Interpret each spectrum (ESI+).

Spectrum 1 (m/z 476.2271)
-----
> 129.1006 4,
> 145.0285 11 C9H5O2+,
> 159.0936 4,
> 177.0548 22 C10H9O3+,
> 178.0564 3,
> 200.1432 3,
> 206.0564 5,
> 215.1376 7,
> 221.0807 100 C12H13O4+,
> 222.0851 11,
> 250.1089 3,
> 279.1348 4,
> 343.1541 3,
> 417.1512 25,
> 418.1544 5,
> 476.2265 28 precursor
-----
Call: Best ion formula, uncertain: C25H34NO8+. Retention 3.4 min.

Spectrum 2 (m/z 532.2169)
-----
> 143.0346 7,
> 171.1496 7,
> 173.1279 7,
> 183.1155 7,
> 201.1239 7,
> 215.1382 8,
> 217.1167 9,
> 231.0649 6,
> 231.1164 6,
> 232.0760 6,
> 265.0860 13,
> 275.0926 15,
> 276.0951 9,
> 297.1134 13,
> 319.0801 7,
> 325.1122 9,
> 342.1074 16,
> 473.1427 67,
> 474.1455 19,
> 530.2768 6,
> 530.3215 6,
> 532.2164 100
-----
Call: Precursor loses C3H9N to 473.1427. Small ions: 171.1496 C9H19N2O+. Retention 3.4 min.

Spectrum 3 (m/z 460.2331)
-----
> 136.0788 3,
> 137.0596 19 C8H9O2+,
> 145.0280 11 C9H5O2+,
> 149.0601 4,
> 164.0681 3,
> 170.0605 3,
> 177.0540 24 C10H9O3+,
> 178.0568 4,
> 187.1447 3,
> 206.0596 5 C14H8NO+,
> 221.0818 100 C12H13O4+,
> 222.0846 18,
> 332.1012 3,
> 399.1426 6,
> 401.1599 19 C22H25O7+,
> 402.1618 10,
> 458.2223 4,
> 460.2321 46 precursor
-----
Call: Best ion formula, uncertain: C25H34NO7+. Retention 3.9 min.
Possible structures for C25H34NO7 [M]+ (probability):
COc1cc(CC(CO)Oc2ccc(C=CC(=O)OCC[N+](C)(C)C)cc2OC)ccc1O (in silico) 0.11
other 0.89

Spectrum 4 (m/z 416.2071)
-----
> 107.0483 6 C7H7O+,
> 121.0287 14 C7H5O2+,
> 132.0803 9 C9H10N+,
> 159.0938 5,
> 165.0551 58 C9H9O3+,
> 166.0567 10,
> 174.0298 5,
> 192.0428 9,
> 193.0457 6,
> 207.0661 64 C11H11O4+,
> 208.0683 9,
> 211.0756 15 C14H11O2+,
> 227.0687 5,
> 239.0694 7 C15H11O3+,
> 249.1613 5,
> 251.0907 17 C13H15O5+,
> 253.0872 5,
> 270.0866 5,
> 271.0989 6,
> 357.1322 87 C20H21O6+,
> 358.1369 14,
> 416.2070 100 precursor
-----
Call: Best ion formula, uncertain: C23H30NO6+. Retention 3.9 min.

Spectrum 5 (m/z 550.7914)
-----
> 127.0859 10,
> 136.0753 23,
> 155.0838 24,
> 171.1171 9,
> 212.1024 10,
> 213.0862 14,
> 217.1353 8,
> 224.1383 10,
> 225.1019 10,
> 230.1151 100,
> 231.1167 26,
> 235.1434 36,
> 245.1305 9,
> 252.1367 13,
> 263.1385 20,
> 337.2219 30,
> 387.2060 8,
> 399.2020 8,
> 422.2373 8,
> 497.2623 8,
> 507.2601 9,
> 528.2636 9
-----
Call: Small ions: 171.1171 C13H15+. Retention 4.0 min.

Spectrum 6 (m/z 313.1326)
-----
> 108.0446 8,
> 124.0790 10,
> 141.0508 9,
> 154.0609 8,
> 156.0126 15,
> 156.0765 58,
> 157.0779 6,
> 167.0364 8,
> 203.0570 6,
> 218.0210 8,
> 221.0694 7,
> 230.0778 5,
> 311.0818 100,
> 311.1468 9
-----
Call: Small ions: 156.0765 C6H10N3O2+, 154.0609 C6H8N3O2+, 108.0446 C6H6NO+. Retention 4.2 min.

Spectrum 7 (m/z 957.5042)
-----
> 129.0554 5 C6H9O3+,
> 141.0181 6 C6H5O4+,
> 425.3443 9,
> 437.3394 32 C30H45O2+,
> 438.3433 9,
> 439.3456 4,
> 455.3522 100 C30H47O3+,
> 456.3545 36,
> 457.3586 10,
> 473.3623 62 C30H49O4+,
> 474.3662 16,
> 475.3666 5,
> 613.3730 7 C36H53O8+,
> 614.3801 5,
> 619.4233 6 C36H59O8+,
> 631.3838 11 C36H55O9+,
> 632.3904 5,
> 649.3925 36 C36H57O10+,
> 650.3986 11,
> 651.3951 4,
> 811.4439 9 C42H67O15+,
> 957.4997 9 precursor
-----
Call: Likely formula C48H76O19 ([M+H]+, ion C48H77O19+). Retention 4.7 min.
Possible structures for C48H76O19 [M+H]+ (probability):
CC1OC(OC2C(OC3C(OC4CCC5(C)C(CCC6(C)C5CC=C5C7CC(C)(C)CC(O)C7(C)CC(=O)C56C)C4(C)CO)OC(C(=O)O)C(O)C3O)OC(CO)C(O)C2O)C(O)C(O)C1O 0.07
CC1OC(OC2C(OC3C(OC4CCC5(C)C(CCC6(C)C5C(=O)C=C5C7CC(C)(C)CC(O)C7(C)CCC56C)C4(C)CO)OC(C(=O)O)C(O)C3O)OC(CO)C(O)C2O)C(O)C(O)C1O 0.04
other 0.89

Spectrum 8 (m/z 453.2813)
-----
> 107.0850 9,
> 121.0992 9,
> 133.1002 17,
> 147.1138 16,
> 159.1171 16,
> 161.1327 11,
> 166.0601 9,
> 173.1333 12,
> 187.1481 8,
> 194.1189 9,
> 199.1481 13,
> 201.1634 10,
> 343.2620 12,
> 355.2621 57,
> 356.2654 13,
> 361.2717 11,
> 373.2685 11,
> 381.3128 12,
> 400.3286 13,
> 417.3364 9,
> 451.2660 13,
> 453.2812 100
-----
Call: Small ions: 161.1327 C12H17+, 159.1171 C12H15+, 107.0850 C8H11+. Retention 4.8 min.

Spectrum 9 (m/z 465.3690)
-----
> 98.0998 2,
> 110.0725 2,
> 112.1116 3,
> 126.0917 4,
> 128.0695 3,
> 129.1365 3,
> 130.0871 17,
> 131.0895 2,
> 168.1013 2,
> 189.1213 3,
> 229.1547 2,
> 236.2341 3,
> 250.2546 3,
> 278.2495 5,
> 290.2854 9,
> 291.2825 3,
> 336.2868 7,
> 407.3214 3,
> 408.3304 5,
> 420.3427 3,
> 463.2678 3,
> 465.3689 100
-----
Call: Small ions: 126.0917 C7H12NO+, 112.1116 C7H14N+. Retention 5.0 min.

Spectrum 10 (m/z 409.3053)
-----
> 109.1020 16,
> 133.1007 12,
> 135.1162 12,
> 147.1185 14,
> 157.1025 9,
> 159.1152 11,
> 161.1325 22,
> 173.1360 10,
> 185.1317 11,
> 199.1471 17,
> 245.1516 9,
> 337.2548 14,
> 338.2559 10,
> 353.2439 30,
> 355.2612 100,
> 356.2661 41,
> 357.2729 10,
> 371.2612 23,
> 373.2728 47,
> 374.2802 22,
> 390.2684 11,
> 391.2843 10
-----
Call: Precursor loses C4H8 to 353.2439. Small ions: 161.1325 C12H17+, 135.1162 C10H15+, 133.1007 C10H13+. Retention 5.1 min.

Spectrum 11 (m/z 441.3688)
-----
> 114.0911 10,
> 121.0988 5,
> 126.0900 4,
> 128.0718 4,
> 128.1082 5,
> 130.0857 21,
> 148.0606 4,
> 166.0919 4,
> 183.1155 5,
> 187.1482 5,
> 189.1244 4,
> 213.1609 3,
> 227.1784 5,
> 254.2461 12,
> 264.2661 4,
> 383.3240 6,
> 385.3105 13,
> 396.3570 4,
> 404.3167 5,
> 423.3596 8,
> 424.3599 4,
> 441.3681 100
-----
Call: Best ion formula, uncertain: C25H49N2O4+. Retention 5.1 min.

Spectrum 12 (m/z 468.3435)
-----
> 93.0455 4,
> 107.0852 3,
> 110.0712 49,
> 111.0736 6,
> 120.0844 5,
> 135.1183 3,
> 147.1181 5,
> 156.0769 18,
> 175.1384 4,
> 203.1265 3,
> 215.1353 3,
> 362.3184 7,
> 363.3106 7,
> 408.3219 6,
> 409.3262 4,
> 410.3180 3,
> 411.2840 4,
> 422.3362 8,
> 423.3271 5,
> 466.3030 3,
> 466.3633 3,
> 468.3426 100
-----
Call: Precursor loses CH2O2 to 422.3362, C2H4O2 to 408.3219. Tentative formulas, best first: C25H46N3O5+ (score 0.67, explains 59%). The first would be C25H45N3O5 as [M+H]+. Under C25H46N3O5+: fragment formulas: 422.3362 C24H44N3O3+, 411.2840 C22H39N2O5+, 408.3219 C23H42N3O3+, 363.3106 C20H43O5+, 156.0769 C6H10N3O2+, 110.0712 C5H8N3+, 107.0852 C8H11+, 93.0455 C5H5N2+. Retention 5.1 min.

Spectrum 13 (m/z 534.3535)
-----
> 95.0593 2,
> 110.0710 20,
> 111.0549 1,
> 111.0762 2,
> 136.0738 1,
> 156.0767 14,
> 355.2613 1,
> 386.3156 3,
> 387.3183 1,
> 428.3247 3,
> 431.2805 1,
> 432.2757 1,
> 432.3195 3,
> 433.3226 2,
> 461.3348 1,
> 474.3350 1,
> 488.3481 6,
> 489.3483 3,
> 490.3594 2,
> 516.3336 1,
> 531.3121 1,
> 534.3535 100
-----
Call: Precursor loses CH2O2 to 488.3481. Small ions: 156.0767 C6H10N3O2+, 110.0710 C5H8N3+. Retention 5.2 min.

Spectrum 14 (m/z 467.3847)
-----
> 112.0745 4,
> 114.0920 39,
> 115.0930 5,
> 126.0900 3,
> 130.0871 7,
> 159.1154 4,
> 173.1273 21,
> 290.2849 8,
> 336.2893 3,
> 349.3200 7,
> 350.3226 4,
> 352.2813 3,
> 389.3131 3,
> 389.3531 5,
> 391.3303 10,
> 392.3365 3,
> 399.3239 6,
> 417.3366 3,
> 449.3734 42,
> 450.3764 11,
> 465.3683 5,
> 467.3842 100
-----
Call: Precursor loses H2O to 449.3734. Small ions: 114.0920 C6H12NO+. Retention 5.2 min.

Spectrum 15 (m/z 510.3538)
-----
> 95.0591 1,
> 103.0380 2 C4H7O3+,
> 107.0857 1 C8H11+,
> 109.1023 1,
> 110.0712 29 C5H8N3+,
> 111.0742 3,
> 112.0862 1 C5H10N3+,
> 113.0587 1 C6H9O2+,
> 156.0773 23 C6H10N3O2+,
> 157.0804 2,
> 159.1171 1,
> 277.2530 1 C19H33O+,
> 295.2611 2,
> 362.3157 3 C22H40N3O+,
> 363.3237 1,
> 364.3326 2 C22H42N3O+,
> 408.3235 4,
> 409.3224 2,
> 450.3365 1,
> 464.3456 7,
> 465.3479 4,
> 510.3541 100 precursor
-----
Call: Best ion formula, uncertain: C27H48N3O6+. Retention 5.3 min.

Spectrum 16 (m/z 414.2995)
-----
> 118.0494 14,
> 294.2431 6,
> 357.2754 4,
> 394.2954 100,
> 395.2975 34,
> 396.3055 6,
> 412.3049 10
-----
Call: Best ion formula, uncertain: C26H40NO3+. This scan alone may not settle the call. Much of the strong signal is not assigned to this ion. Retention 5.3 min.

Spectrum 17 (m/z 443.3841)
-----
> 97.0905 4,
> 114.0921 35 C6H12NO+,
> 128.0729 5,
> 156.0745 7,
> 168.0340 9,
> 173.1304 14,
> 254.2462 5,
> 266.2857 13,
> 325.3267 6,
> 326.3254 14,
> 367.3294 6,
> 423.3242 5,
> 425.3727 65 C25H49N2O3+,
> 426.3758 11,
> 427.3666 5,
> 428.3331 5,
> 440.3297 6,
> 441.3405 9,
> 443.3838 100 precursor
-----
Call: Best ion formula, uncertain: C25H51N2O4+. Retention 5.3 min.

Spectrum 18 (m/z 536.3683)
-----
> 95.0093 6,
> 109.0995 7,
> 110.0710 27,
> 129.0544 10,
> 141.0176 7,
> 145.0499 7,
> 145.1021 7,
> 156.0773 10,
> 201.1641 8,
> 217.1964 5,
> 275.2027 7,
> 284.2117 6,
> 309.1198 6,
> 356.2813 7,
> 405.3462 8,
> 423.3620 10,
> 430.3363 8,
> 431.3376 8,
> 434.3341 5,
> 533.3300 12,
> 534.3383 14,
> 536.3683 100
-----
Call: Small ions: 110.0710 C5H8N3+. Retention 5.4 min.

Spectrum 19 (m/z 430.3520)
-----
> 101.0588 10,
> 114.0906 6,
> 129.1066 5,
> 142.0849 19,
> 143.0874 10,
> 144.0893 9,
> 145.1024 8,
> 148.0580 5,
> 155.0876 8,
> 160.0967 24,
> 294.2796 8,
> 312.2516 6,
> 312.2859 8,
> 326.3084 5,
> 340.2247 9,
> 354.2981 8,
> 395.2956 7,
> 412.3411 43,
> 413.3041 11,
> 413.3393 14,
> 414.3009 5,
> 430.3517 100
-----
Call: Best ion formula, uncertain: C24H48NO5+. Retention 5.4 min.

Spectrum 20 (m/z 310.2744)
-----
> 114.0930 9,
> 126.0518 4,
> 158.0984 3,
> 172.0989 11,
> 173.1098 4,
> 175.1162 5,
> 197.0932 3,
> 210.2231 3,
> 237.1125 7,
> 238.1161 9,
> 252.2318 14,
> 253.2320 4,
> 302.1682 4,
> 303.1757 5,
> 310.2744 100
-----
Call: Composition C19H36NO2+; not identified further. Retention 5.4 min.

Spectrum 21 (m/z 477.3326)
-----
> 93.0714 2,
> 95.0605 3 C5H7N2+,
> 107.0839 2,
> 109.0980 2,
> 110.0700 4,
> 114.0907 2 C6H12NO+,
> 121.1021 3 C9H13+,
> 123.0554 40 C6H7N2O+,
> 124.0588 2,
> 141.0659 16 C6H9N2O2+,
> 142.0680 4,
> 151.1080 2 C5H15N2O3+,
> 156.0769 3,
> 213.1300 2,
> 249.1288 2,
> 417.3114 4 C25H41N2O3+,
> 418.3129 2,
> 430.3430 2,
> 457.3084 3,
> 474.3368 4,
> 475.3314 4,
> 477.3322 100 precursor
-----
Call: Best ion formula, uncertain: C27H45N2O5+. Retention 5.5 min.

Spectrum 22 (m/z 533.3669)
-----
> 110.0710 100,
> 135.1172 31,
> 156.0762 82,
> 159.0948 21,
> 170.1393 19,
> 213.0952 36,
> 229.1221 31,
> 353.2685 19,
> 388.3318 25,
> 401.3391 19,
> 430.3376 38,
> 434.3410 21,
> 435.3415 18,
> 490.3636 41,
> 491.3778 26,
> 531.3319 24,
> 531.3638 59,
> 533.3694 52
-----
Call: Small ions: 170.1393 C7H16N5+, 156.0762 C6H10N3O2+, 135.1172 C10H15+, 110.0710 C5H8N3+. Retention 5.5 min.

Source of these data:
Organism or sample type: Homo sapiens
Mass spectrometer: maXis
Study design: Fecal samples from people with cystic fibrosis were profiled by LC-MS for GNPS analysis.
Clinical group: cystic fibrosis
Material: feces
Study: CF Fecal study
